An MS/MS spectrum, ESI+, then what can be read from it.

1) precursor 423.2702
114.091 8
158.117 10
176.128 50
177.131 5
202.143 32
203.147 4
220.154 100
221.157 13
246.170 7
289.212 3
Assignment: Tentative formulas, best first: C19H39N2O8+ (80% of fragment height). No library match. RT 22 s.

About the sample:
Organism or sample type: Homo sapiens
MS platform: Q Exactive
Study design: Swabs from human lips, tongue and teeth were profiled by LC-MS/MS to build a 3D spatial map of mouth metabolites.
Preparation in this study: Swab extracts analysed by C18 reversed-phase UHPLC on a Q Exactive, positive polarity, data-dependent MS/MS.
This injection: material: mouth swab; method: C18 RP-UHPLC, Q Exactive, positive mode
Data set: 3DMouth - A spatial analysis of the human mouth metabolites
